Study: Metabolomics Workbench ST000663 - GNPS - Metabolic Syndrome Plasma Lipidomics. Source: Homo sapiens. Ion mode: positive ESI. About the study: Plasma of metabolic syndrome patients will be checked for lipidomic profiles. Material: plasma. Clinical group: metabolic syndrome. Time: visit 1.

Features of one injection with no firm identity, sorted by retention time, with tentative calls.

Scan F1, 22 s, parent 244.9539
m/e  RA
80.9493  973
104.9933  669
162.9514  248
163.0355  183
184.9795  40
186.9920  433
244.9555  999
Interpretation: Likely salt cluster ion: C4H6O4ClNa4+.

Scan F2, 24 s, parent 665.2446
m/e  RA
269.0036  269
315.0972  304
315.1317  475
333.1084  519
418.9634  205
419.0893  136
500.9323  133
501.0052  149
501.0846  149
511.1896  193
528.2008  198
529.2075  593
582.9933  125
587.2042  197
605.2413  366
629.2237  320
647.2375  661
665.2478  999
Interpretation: Losses from the precursor: H2O to 647.2375, 2 H2O to 629.2237. Candidate ion formulas, none certain: C36H38N2NaO9+, score 0.28; C33H37N4O11+, score 0.21; C38H37N2O9+, score 0.19.

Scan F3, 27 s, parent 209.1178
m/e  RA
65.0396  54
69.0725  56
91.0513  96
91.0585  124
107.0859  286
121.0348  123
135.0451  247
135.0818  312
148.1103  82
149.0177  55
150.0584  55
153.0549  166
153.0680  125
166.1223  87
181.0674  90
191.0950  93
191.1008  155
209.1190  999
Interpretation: Best ion formula, uncertain: C12H17O3+.

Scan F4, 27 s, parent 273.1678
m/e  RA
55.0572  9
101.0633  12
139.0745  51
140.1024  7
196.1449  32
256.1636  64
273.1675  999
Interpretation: Best ion formula, uncertain: C17H22NO2+. What was isolated is the M+1 isotope of that ion.

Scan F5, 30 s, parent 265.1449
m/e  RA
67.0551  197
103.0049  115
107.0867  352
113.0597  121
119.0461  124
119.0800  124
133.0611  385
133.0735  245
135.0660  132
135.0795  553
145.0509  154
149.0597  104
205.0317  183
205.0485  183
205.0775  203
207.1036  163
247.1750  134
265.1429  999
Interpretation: Small ions: 107.0867 C8H11+, 67.0551 C5H7+.

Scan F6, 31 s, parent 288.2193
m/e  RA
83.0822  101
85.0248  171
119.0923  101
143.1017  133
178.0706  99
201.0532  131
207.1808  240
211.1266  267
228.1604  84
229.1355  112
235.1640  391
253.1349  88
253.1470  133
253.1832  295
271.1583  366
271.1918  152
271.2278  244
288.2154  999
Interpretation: Losses from the precursor: H2O + NH3 to 253.1832.

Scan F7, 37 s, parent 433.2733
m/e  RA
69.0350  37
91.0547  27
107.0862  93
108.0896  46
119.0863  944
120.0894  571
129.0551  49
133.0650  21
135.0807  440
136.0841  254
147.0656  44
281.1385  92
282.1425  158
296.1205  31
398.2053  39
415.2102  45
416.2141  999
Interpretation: Small ions: 119.0863 C9H11+, 107.0862 C8H11+.

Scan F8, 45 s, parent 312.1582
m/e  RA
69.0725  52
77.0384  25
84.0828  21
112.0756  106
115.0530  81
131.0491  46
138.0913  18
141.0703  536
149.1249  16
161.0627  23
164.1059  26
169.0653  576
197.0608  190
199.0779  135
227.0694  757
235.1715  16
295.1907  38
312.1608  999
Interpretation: Likely Piperettine, O=C(C=CC=CC=Cc1ccc2c(c1)OCO2)N1CCCCC1 (C19H21NO3, [M+H]+). Class: Benzodioxoles.
Possible structures for C19H21NO3 [M+H]+ (probability): Piperettine, O=C(C=CC=CC=Cc1ccc2c(c1)OCO2)N1CCCCC1: 0.71; none of these: 0.29
Assigned peaks: 112.0756: C6H10NO+; 131.0491: C9H7O+ (C10H15NO2 lost); 141.0703: C11H9+ (C8H13NO3 lost); 169.0653: C12H9O+ (C7H13NO2 lost); 197.0608: C13H9O2+ (C6H13NO lost); 227.0694: C14H11O3+ (C5H11N lost); 312.1608: precursor

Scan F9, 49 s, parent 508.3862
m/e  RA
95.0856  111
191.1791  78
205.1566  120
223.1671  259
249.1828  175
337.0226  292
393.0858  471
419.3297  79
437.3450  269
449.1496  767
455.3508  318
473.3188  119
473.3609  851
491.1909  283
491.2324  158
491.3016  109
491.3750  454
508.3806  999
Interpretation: Small ions: 95.0856 C7H11+.

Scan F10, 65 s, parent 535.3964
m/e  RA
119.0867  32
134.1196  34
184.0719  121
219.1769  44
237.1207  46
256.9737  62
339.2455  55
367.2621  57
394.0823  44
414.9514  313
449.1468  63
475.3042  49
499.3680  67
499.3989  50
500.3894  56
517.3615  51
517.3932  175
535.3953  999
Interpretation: Small ions: 119.0867 C9H11+.

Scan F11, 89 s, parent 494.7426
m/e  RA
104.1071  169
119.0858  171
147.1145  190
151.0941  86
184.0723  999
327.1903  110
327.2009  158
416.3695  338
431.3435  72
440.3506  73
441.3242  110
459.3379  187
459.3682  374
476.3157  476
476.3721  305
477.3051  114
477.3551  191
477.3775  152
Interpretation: Small ions: 119.0858 C9H11+, 104.1071 C5H14NO+. Often a marker: 104.1071 (choline); isomers are possible.

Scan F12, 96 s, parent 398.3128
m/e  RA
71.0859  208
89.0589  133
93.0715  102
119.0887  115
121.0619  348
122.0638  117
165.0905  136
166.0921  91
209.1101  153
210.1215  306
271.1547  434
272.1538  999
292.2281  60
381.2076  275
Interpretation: Small ions: 89.0589 C4H9O2+, 71.0859 C5H11+.

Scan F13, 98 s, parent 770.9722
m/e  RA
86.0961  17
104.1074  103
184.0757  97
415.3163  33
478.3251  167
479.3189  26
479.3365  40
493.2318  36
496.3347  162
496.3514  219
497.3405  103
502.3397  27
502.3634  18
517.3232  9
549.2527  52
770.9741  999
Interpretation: Small ions: 104.1074 C5H14NO+, 86.0961 C5H12N+. Often a marker: 104.1074 (choline); isomers are possible.

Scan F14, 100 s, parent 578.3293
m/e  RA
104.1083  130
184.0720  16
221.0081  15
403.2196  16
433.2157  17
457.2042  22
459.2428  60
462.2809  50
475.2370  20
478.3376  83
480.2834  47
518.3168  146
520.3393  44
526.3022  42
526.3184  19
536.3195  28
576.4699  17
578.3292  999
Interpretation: Losses from the precursor: C2H2O to 536.3195.

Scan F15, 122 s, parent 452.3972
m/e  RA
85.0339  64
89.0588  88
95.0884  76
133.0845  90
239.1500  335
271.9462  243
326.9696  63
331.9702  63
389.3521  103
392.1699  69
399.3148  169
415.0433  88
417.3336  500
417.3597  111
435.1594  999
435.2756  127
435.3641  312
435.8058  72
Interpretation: Losses from the precursor: H2O + NH3 to 417.3597. Small ions: 89.0588 C4H9O2+.

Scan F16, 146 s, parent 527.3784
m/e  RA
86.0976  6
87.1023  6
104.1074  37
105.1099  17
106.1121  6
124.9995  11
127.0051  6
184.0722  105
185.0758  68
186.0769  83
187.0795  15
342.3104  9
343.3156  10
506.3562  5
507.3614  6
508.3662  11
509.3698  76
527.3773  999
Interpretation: Losses from the precursor: H2O to 509.3698. Small ions: 104.1074 C5H14NO+, 86.0976 C5H12N+. Often a marker: 104.1074 (choline); isomers are possible. Candidate ion formulas, none certain: C25H56N2O7P+, score 0.15.

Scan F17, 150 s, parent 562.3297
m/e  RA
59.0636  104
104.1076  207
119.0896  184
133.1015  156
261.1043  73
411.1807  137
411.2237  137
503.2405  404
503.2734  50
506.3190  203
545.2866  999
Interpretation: Small ions: 133.1015 C10H13+, 104.1076 C5H14NO+. Often a marker: 104.1076 (choline); isomers are possible.

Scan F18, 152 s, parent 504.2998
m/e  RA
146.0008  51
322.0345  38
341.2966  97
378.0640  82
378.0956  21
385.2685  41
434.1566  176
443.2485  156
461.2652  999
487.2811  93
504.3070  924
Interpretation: Likely the lipid LPE 18:0 (C23H48NO7P, [M+Na]+).
Assigned peaks: 146.0008: C4H5NO3P+; 385.2685: C18H42O6P+ (C5H6NNaO lost); 461.2652: C21H43NaO7P+ (C2H5N lost); 487.2811: C23H45NaO7P+ (NH3 lost); 504.3070: precursor

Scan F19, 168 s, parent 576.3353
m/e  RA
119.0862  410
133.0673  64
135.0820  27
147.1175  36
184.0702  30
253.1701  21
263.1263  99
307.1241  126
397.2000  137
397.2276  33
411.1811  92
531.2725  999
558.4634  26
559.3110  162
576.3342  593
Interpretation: Losses from the precursor: NH3 to 559.3110. Small ions: 119.0862 C9H11+.

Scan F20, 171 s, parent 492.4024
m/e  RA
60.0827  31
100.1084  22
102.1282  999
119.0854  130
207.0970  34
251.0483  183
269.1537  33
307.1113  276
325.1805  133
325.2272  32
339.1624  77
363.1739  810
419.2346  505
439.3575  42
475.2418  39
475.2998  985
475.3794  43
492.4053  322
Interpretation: Small ions: 119.0854 C9H11+, 102.1282 C6H16N+.

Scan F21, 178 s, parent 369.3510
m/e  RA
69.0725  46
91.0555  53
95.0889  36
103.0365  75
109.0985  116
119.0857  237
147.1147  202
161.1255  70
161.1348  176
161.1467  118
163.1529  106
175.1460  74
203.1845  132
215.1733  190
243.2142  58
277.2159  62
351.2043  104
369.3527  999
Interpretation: Best ion formula, uncertain: C27H45+.

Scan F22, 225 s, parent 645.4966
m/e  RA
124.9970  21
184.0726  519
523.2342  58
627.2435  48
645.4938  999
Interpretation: C35H70N2O6P+; most likely C35H69N2O6P as [M+H]+. No structure assigned. Class: Sphingolipids.
Assigned peaks: 124.9970: C4HN2O3+; 184.0726: C5H15NO4P+; 645.4938: precursor

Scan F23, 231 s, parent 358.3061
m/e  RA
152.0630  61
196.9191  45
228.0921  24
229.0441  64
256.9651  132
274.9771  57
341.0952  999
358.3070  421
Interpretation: Best ion formula, uncertain: C22H41NNaO+. Another ion of the same compound would help confirm this. Much of the strong signal is not assigned to this ion.

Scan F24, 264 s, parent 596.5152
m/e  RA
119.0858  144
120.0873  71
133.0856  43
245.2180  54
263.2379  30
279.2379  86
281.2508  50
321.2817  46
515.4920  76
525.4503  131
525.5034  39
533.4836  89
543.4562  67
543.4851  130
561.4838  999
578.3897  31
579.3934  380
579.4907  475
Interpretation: Losses from the precursor: NH3 to 579.4907. Small ions: 119.0858 C9H11+.

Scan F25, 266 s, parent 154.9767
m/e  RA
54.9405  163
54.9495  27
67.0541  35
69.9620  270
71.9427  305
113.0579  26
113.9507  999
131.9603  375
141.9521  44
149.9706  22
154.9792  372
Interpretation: Likely inorganic or metal-containing ion.
